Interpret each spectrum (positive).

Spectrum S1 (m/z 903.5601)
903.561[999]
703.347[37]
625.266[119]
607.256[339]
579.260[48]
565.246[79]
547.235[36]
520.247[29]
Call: Ion C55H75N4O7+, likely [M+H]+ of C55H74N4O7; structure open. Class: Tetrapyrroles and derivatives. Retention 23.7 min.
Ranked candidates for C55H74N4O7 [M+H]+: C=Cc1c(C)c2cc3nc(c4c5nc(cc6[nH]c(cc1[nH]2)c(C)c6CC)C(C)=C5C(=O)OC4(O)C(=O)OC)C(CCC(=O)OCC=C(C)CCCC(C)CCCC(C)CCCC(C)C)C3C (29%); C=Cc1c(C)c2cc3nc(c4c5[nH]c(cc6nc(cc1[nH]2)C(CO)=C6CC)c(C)c5C(=O)C4(O)C(=O)OC)C(CCC(=O)OCC=C(C)CCCC(C)CCCC(C)CCCC(C)C)C3C (in silico) (9%); not listed (62%)
Peaks: m/z 903.561 precursor; m/z 703.347 C42H47N4O6+; m/z 625.266 C35H37N4O7+; m/z 607.256 C35H35N4O6+; m/z 579.260 C34H35N4O5+; m/z 565.246 C35H35NO6+•; m/z 520.247 C34H34NO4+

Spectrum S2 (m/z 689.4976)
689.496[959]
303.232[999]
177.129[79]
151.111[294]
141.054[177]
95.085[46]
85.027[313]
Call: By mass alone: 151.111 C10H15O+, 141.054 C7H9O3+. Retention 20.3 min.

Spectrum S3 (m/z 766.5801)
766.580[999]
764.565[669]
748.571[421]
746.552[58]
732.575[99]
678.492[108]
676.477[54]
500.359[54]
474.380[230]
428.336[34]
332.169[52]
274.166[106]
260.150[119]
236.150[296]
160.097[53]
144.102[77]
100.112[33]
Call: By mass alone: 160.097 C7H14NO3+, 144.102 C7H14NO2+. Retention 19.5 min.

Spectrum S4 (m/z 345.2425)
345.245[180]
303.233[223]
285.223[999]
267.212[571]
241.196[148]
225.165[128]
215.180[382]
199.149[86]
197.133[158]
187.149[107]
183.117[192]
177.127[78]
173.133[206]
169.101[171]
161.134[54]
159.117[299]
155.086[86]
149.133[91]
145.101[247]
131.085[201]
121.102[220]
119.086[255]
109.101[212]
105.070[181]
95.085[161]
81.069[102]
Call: By mass alone: 149.133 C11H17+, 119.086 C9H11+, 109.101 C8H13+, 105.070 C8H9+, 95.085 C7H11+, 81.069 C6H9+. Retention 24.7 min.

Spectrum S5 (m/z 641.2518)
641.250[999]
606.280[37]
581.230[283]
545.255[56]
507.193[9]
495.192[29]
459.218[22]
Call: Precursor loses C2H4O2 to 581.230, C6H10O4 to 495.192. Retention 19.8 min.

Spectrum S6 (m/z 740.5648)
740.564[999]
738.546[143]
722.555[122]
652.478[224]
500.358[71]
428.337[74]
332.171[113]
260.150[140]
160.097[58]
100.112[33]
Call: Precursor loses H2O to 722.555. By mass alone: 100.112 C6H14N+. Retention 19.5 min.

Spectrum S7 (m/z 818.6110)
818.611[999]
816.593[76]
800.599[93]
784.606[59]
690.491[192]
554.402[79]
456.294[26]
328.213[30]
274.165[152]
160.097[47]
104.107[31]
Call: Precursor loses H2O to 800.599. By mass alone: 160.097 C7H14NO3+, 104.107 C5H14NO+. Retention 20.1 min.

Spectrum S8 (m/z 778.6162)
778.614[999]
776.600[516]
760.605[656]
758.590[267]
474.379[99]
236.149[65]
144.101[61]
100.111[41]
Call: Precursor loses H2O to 760.605. By mass alone: 144.101 C7H14NO2+, 100.111 C6H14N+. Retention 20.3 min.

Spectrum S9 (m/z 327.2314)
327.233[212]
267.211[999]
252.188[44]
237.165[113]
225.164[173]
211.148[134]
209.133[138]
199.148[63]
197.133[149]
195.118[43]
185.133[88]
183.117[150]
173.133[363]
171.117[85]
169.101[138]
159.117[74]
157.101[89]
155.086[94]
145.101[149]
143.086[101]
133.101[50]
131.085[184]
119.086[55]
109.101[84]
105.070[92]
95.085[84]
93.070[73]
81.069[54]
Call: Composition C22H31O2+; not identified further. Retention 24.9 min.

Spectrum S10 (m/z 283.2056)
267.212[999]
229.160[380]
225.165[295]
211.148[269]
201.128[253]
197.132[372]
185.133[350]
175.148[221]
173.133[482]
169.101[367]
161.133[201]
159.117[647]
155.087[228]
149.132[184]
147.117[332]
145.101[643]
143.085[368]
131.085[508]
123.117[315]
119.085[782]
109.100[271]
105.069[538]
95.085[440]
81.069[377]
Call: Composition C20H27O+; not identified further. Retention 24.9 min.
Peaks: m/z 175.148 C13H19+; m/z 161.133 C12H17+; m/z 149.132 C11H17+; m/z 143.085 C11H11+; m/z 123.117 C9H15+; m/z 119.085 C9H11+; m/z 109.100 C8H13+; m/z 105.069 C8H9+; m/z 95.085 C7H11+; m/z 81.069 C6H9+

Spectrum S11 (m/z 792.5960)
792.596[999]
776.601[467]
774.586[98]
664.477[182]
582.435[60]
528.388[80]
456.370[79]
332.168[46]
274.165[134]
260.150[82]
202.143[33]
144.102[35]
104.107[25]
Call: Precursor loses H2O to 774.586. By mass alone: 144.102 C7H14NO2+, 104.107 C5H14NO+. Retention 20.1 min.

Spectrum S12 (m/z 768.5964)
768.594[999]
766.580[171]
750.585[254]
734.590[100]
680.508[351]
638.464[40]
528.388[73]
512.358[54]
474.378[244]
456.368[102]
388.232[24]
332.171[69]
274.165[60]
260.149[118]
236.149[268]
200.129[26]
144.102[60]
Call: Precursor loses H2O to 750.585. By mass alone: 144.102 C7H14NO2+. Retention 20.0 min.

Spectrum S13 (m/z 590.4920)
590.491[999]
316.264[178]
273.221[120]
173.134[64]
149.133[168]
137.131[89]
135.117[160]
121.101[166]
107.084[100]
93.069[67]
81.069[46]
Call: Best ion formula, uncertain: C40H64NO2+. Retention 19.8 min.
Ranked candidates for C40H63NO2 [M+H]+: C=C(C)C1CCC2(N)CCC3(C)C(CCC4C5(C)CC=C(C6=CCC(C(=O)OCCCC)CC6)C(C)(C)C5CCC43C)C12 (9%); C=C(C)C1CCC2(NCCC)CCC3(C)C(CCC4C5(C)CC=C(C=C6CCC(C(=O)O)CC6)C(C)(C)C5CCC43C)C12 (3%); not listed (88%)
Peaks: m/z 590.491 precursor; m/z 316.264 C21H34NO+; m/z 273.221 C19H29O+; m/z 149.133 C11H17+; m/z 107.084 C8H11+; m/z 93.069 C7H9+; m/z 81.069 C6H9+

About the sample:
Organism: Dictyota pulchella
Mass spectrometer: impact II
Preparation in this study: Organic extracts (MeOH; BuOH and EtOAc fractions of Dichothrix) analyzed by LC-MS/MS on a Bruker impact II.
Study: Sea Urchin Feeding studies
Keywords: cyanobacteria, algae, sea urchin, molassamide, dictyol B
Accession: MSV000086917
